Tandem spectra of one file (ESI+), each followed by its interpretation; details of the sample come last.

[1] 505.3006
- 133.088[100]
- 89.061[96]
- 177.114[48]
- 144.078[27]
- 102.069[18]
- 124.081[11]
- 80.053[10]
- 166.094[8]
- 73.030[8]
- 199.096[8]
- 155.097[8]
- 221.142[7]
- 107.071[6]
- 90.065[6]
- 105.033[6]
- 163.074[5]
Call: Fragments with one fitting formula: 89.061 C4H9O2+, 73.030 C3H5O2+. Observed at 3.9 min.

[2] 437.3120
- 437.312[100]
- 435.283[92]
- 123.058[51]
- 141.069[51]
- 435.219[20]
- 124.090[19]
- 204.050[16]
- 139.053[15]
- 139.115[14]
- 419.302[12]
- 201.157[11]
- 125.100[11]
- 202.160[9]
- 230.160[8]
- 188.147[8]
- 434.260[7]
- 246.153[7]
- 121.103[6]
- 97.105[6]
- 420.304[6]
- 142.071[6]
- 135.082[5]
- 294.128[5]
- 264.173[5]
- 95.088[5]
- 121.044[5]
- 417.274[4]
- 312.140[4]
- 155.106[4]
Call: Neutral losses: H2O to 419.302. Fragments with one fitting formula: 121.103 C9H13+. Observed at 5.0 min.

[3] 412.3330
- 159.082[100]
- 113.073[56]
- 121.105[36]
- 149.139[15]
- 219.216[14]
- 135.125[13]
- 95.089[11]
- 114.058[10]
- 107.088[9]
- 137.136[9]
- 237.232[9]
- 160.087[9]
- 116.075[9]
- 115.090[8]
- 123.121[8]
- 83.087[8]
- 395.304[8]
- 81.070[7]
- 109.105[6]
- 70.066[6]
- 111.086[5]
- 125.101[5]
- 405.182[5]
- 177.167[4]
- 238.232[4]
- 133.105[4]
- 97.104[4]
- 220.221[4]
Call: Fragments with one fitting formula: 149.139 C5H17N4O+, 113.073 C5H9N2O+, 83.087 C6H11+, 70.066 C4H8N+. Observed at 6.5 min.

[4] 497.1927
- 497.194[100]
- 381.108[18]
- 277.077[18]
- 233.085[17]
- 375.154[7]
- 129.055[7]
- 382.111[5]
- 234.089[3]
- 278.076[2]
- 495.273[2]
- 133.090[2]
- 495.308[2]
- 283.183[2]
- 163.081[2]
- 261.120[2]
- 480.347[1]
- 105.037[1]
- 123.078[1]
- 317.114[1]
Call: Candidate ion formulas, none certain: C26H29N2O8+ 0.11. Observed at 5.7 min.

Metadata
Source: Homo sapiens
Acquired on: maXis
Preparation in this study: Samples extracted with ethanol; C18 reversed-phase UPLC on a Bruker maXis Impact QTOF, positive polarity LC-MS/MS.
Method: C18 RP-UPLC maXis Impact positive mode
Material: skin swab
Clinical group: healthy late preterm infant
Tags: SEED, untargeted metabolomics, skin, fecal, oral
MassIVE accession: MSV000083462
